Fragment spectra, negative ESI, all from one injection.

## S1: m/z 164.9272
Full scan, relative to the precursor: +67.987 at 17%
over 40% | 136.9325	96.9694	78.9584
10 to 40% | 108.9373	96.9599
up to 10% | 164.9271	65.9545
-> Reads as inorganic or metal-containing ion. Estimated probability 0.80. It comes off at 4.4 min. Collision energy 40.

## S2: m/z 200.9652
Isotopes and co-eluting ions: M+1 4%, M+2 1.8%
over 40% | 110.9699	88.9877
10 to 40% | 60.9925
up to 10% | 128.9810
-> Reads as inorganic or metal-containing ion. Estimated probability 0.80. It comes off at 4.4 min. Collision energy 40.

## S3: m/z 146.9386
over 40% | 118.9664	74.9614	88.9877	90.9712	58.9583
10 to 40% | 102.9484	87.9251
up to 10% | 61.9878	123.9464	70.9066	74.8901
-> Reads as inorganic or metal-containing ion. Estimated probability 0.80. The spectrum may be mixed. It comes off at 4.4 min. Collision energy 40.

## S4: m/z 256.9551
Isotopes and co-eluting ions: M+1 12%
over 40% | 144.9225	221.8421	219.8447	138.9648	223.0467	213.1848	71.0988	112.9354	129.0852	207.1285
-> Reads as inorganic or metal-containing ion. A better scan would help confirm this. Estimated probability 0.78. It comes off at 4.4 min. Collision energy 40.

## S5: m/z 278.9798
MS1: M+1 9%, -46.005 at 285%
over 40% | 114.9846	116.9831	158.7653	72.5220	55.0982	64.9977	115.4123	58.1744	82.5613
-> Reads as inorganic or metal-containing ion. A better scan would help confirm this. Estimated probability 0.78. It comes off at 4.4 min. Collision energy 40.

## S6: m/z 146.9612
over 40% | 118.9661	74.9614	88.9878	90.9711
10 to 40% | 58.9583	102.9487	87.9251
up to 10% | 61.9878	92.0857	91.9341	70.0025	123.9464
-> Reads as inorganic or metal-containing ion. Estimated probability 0.80. The spectrum may be mixed. It comes off at 4.4 min. Collision energy 40.

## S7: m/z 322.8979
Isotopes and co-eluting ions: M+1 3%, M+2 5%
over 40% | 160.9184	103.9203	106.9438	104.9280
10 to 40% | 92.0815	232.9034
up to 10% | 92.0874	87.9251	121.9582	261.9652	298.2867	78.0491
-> Reads as inorganic or metal-containing ion. Estimated probability 0.80. It comes off at 4.4 min. Collision energy 40.

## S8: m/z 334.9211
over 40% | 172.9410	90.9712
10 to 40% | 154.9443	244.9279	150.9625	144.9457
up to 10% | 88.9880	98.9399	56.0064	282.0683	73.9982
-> Reads as inorganic or metal-containing ion. Estimated probability 0.80. It comes off at 4.4 min. Collision energy 40.

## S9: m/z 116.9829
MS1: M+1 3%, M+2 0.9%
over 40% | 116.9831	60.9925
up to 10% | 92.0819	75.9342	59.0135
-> Likely formula C3H2O5 ([M-H]-, ion C3HO5-). Estimated probability 0.70. It comes off at 4.5 min. Collision energy 40.
Peak formulas, by exact mass: 60.9925 CHO3- (C2O2 lost) | 116.9831 precursor

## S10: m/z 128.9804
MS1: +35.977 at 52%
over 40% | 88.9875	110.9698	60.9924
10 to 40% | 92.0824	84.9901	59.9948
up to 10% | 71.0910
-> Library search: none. No formula scored well. Mass differences fit H2O to 110.9698, CO2 to 84.9901. It comes off at 4.5 min. Collision energy 40.

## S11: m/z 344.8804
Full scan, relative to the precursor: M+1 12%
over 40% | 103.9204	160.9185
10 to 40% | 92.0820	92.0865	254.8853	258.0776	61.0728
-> Reads as inorganic or metal-containing ion. Estimated probability 0.80. It comes off at 4.5 min. Collision energy 40.

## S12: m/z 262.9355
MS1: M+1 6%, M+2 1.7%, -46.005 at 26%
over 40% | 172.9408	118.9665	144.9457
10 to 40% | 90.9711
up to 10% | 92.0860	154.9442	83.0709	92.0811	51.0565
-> Reads as inorganic or metal-containing ion. Estimated probability 0.80. It comes off at 4.5 min. Collision energy 40.

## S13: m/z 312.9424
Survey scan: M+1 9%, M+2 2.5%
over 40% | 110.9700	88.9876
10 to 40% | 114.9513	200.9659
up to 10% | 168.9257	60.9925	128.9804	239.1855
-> Reads as inorganic or metal-containing ion. Estimated probability 0.80. It comes off at 4.5 min. Collision energy 40.

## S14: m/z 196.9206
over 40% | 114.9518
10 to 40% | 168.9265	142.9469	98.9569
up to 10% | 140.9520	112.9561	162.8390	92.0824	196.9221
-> Reads as inorganic or metal-containing ion. Estimated probability 0.80. It comes off at 4.5 min. Collision energy 40.

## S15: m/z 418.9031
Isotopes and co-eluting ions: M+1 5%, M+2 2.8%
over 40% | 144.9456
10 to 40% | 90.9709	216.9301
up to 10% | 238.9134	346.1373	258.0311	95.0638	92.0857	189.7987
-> Reads as inorganic or metal-containing ion. Estimated probability 0.80. It comes off at 4.6 min. Collision energy 40.

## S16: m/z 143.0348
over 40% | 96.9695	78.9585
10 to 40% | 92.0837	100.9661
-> Tentative composition C6H7O4-. Much of the strong signal is not assigned to this ion. It comes off at 4.6 min. Collision energy 40.

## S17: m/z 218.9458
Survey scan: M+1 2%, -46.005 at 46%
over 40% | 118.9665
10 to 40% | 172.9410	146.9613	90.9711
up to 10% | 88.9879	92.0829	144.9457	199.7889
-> Reads as inorganic or metal-containing ion. Estimated probability 0.80. It comes off at 4.6 min. Collision energy 40.

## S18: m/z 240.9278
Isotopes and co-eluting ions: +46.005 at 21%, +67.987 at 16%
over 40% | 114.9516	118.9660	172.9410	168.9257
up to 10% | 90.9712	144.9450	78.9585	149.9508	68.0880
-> Reads as inorganic or metal-containing ion. Estimated probability 0.80. It comes off at 4.6 min. Collision energy 40.

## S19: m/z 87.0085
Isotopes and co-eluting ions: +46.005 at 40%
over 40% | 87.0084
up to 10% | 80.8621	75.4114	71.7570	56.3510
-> Composition C3H3O3-; not identified further. A better scan would help confirm this. It comes off at 4.6 min. Collision energy 40.

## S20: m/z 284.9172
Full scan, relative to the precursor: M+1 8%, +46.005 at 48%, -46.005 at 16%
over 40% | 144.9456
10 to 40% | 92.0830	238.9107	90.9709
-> Reads as inorganic or metal-containing ion. Estimated probability 0.80. It comes off at 4.6 min. Collision energy 40.

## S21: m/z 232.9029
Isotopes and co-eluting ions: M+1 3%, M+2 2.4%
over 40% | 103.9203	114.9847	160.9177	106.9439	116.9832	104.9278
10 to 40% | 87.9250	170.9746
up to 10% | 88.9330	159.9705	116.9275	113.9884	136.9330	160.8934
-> Reads as inorganic or metal-containing ion. Estimated probability 0.80. It comes off at 4.6 min. Collision energy 40.

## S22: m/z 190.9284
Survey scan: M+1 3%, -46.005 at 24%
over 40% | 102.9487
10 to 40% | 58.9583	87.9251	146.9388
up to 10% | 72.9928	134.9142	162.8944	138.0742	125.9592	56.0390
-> Reads as inorganic or metal-containing ion. Estimated probability 0.80. It comes off at 4.6 min. Collision energy 40.

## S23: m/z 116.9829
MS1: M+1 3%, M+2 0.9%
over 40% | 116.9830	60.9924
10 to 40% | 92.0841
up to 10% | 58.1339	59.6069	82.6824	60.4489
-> Likely formula C3H2O5 ([M-H]-, ion C3HO5-). Class: Carboxylic acids and derivatives. Estimated probability 0.99. It comes off at 4.7 min. Collision energy 40.
Peak formulas, by exact mass: 60.9924 CHO3- (C2O2 lost) | 116.9830 precursor
Possible structures for C3H2O5 [M-H]- (probability): 0.15 carboxy 2-oxoacetate, O=CC(=O)OC(=O)O | 0.14 O=C1OC(=O)C(O)O1 (in silico) | 0.04 3,3-dihydroxyoxetane-2,4-dione, O=C1OC(=O)C1(O)O | 0.67 something else

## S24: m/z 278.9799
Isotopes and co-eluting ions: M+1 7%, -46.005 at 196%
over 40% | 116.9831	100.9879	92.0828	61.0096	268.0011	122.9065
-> Reads as inorganic or metal-containing ion. A better scan would help confirm this. Estimated probability 0.78. It comes off at 4.7 min. Collision energy 40.

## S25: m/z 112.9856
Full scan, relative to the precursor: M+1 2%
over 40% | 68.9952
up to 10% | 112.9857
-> [M-H]- of C2HF3O2, probably Trifluoroacetic acid, O=C(O)C(F)(F)F. Class: Carboxylic acids and derivatives. A better scan would help confirm this. Estimated probability 0.77. It comes off at 4.7 min. Collision energy 40.
Peak formulas, by exact mass: 68.9952 CF3- (CO2 lost) | 112.9857 precursor
Possible structures for C2HF3O2 [M-H]- (probability): 0.77 Trifluoroacetic acid, O=C(O)C(F)(F)F | 0.23 something else

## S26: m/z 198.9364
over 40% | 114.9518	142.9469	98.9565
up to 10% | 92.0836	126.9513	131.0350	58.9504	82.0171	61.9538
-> Reads as inorganic or metal-containing ion. Estimated probability 0.80. It comes off at 4.7 min. Collision energy 40.

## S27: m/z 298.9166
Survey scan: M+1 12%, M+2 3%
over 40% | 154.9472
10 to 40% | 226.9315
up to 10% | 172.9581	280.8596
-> Reads as inorganic or metal-containing ion. Estimated probability 0.80. It comes off at 4.7 min. Collision energy 40.

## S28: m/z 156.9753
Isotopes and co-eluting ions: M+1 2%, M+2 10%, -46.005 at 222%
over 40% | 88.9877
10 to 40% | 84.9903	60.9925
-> Probably not a sample metabolite as such: magnesium adduct ion, MgC5H2O3Na-. Estimated probability 0.51. It comes off at 4.7 min. Collision energy 40.

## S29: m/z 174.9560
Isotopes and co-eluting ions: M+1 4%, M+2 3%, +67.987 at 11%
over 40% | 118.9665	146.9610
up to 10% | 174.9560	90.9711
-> Probably not a sample metabolite as such: calcium adduct ion, CaC3H3O6-. Estimated probability 0.89. It comes off at 4.8 min. Collision energy 40.

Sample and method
Sample origin: Canis lupus familiaris
Acquired on: Thermo Q Exactive Orbitrap
Material: serum
Sample: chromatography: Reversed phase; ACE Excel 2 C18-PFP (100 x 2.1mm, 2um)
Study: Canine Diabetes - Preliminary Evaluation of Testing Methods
